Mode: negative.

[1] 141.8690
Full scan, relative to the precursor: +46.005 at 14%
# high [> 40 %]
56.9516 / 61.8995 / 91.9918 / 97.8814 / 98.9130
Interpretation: Reads as inorganic or metal-containing ion. Estimated probability 0.65. It comes off at 1434 s. Energy setting: 53.

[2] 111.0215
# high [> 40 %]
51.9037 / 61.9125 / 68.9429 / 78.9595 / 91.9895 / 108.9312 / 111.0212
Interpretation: Reads as inorganic or metal-containing ion. Estimated probability 0.65. It comes off at 1305 s. Energy setting: 53.

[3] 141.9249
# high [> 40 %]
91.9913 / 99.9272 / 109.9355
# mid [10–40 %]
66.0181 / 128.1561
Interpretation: Reads as inorganic or metal-containing ion. A better scan would help confirm this. Estimated probability 0.78. It comes off at 1800 s. Energy setting: 53.

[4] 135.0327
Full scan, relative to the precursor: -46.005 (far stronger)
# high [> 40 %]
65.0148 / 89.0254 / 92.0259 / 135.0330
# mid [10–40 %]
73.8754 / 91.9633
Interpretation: Precursor loses HNCO to 92.0259. Fragments with one fitting formula: 92.0259 C4H2N3-. It comes off at 1437 s. Energy setting: 53.

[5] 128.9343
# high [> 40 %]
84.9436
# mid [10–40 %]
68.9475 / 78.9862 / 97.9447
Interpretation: Reads as inorganic or metal-containing ion. Estimated probability 0.65. It comes off at 1607 s. Energy setting: 53.

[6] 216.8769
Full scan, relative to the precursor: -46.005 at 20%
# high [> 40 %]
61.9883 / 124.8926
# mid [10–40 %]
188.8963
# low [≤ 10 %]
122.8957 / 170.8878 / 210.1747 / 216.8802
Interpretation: Reads as inorganic or metal-containing ion. Estimated probability 0.80. It comes off at 1716 s. Energy setting: 53.

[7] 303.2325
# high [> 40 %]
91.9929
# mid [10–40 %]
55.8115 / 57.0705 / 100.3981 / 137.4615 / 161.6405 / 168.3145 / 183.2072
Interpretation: Tentative composition C20H31O2-. Some main peaks are unassigned, so the spectrum may be mixed. It comes off at 1453 s. Energy setting: 53.

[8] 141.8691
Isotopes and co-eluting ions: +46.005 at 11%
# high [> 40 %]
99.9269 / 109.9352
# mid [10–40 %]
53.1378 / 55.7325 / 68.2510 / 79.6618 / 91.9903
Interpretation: Reads as inorganic or metal-containing ion. Estimated probability 0.80. It comes off at 1771 s. Energy setting: 53.

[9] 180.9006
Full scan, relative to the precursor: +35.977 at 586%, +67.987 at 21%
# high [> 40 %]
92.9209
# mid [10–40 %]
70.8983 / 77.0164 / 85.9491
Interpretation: Reads as inorganic or metal-containing ion. Estimated probability 0.65. It comes off at 1678 s. Energy setting: 53.

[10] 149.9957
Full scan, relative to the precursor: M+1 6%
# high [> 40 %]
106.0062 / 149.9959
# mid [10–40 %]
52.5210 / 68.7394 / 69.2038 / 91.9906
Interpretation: Tentative composition C3H5NO4P-. Estimated probability 0.61. It comes off at 1780 s. Energy setting: 53.

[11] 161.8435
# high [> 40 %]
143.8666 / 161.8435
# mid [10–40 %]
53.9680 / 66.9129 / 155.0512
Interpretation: Reads as inorganic or metal-containing ion. Estimated probability 0.65. The spectrum may be mixed. It comes off at 1723 s. Energy setting: 53.

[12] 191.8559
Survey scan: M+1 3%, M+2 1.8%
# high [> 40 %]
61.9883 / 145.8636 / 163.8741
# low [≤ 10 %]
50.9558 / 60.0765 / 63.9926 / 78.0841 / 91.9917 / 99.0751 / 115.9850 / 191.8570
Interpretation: Reads as inorganic or metal-containing ion. Estimated probability 0.80. It comes off at 1648 s. Energy setting: 53.

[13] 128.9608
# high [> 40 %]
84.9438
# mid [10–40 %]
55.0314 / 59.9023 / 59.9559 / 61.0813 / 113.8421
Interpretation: Reads as inorganic or metal-containing ion. Estimated probability 0.65. The spectrum may be mixed. It comes off at 1611 s. Energy setting: 53.

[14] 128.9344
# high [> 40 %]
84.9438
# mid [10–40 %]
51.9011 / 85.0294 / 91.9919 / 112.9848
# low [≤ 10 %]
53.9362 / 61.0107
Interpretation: Precursor loses CO2 to 84.9438. The spectrum may be mixed. It comes off at 1430 s. Energy setting: 53.

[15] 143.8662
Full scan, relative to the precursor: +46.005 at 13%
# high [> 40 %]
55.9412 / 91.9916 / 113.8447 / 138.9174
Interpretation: Reads as inorganic or metal-containing ion. Estimated probability 0.65. It comes off at 1713 s. Energy setting: 53.

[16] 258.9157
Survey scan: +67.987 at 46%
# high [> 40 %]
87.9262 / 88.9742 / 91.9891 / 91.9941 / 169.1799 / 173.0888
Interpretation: Reads as inorganic or metal-containing ion. A better scan would help confirm this. Estimated probability 0.78. It comes off at 1373 s. Energy setting: 53.

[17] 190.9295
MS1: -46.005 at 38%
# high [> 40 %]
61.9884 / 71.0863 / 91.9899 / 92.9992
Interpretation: Reads as inorganic or metal-containing ion. A better scan would help confirm this. Estimated probability 0.78. It comes off at 1777 s. Energy setting: 53.

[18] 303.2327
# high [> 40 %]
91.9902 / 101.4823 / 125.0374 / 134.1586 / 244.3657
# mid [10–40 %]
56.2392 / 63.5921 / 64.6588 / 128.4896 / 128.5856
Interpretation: Tentative composition C20H31O2-. Some main peaks are unassigned, so the spectrum may be mixed. It comes off at 1309 s. Energy setting: 53.

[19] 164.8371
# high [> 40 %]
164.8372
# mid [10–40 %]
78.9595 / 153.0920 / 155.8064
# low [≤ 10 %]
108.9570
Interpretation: Reads as inorganic or metal-containing ion. Estimated probability 0.65. It comes off at 1491 s. Energy setting: 53.

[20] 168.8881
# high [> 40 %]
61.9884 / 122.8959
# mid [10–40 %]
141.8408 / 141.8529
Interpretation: Reads as inorganic or metal-containing ion. Estimated probability 0.65. The spectrum may be mixed. It comes off at 1505 s. Energy setting: 53.

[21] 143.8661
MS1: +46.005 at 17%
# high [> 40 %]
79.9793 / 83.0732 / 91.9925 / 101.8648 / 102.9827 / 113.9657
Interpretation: Reads as inorganic or metal-containing ion. Estimated probability 0.65. It comes off at 1687 s. Energy setting: 53.

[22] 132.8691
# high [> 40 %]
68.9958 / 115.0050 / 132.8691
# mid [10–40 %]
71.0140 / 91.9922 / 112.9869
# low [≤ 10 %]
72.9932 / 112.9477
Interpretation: No confident match or formula. The spectrum may be mixed. It comes off at 1661 s. Energy setting: 53.

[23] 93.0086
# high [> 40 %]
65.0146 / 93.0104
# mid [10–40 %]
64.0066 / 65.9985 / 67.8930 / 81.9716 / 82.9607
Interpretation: Precursor loses HCN to 65.9985, CO to 65.0146. It comes off at 1764 s. Energy setting: 53.

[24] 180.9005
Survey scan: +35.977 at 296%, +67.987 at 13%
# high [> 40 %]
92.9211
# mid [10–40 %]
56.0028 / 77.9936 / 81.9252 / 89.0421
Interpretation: Reads as inorganic or metal-containing ion. A better scan would help confirm this. Estimated probability 0.78. It comes off at 1733 s. Energy setting: 53.

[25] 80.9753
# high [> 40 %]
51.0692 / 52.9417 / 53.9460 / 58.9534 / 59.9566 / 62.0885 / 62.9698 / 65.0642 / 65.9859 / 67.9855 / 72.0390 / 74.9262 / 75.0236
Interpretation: Reads as inorganic or metal-containing ion. Estimated probability 0.65. It comes off at 1433 s. Energy setting: 53.

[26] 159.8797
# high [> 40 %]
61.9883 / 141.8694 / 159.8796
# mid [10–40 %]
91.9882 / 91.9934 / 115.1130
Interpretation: Precursor loses H2O to 141.8694. It comes off at 1469 s. Energy setting: 53.

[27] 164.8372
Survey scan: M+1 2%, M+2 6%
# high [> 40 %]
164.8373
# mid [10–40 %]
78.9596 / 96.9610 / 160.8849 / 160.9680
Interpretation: Reads as inorganic or metal-containing ion. Estimated probability 0.65. It comes off at 1466 s. Energy setting: 53.

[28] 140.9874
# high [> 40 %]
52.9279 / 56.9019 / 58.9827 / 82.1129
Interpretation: Reads as inorganic or metal-containing ion. Estimated probability 0.65. It comes off at 1600 s. Energy setting: 53.

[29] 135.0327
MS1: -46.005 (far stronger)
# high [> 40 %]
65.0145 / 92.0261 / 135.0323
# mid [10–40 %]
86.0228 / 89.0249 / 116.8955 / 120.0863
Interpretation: Precursor loses HNCO to 92.0261. It comes off at 1540 s. Energy setting: 53.

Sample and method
Sample origin: Mus musculus
MS platform: Thermo Q Exactive Orbitrap
Time: 4 h after injection
Treatment: vehicle (saline)
Material: duodenum intestinal content
Sample: treatment group: Vehicle; sample source: Intestinal content
Data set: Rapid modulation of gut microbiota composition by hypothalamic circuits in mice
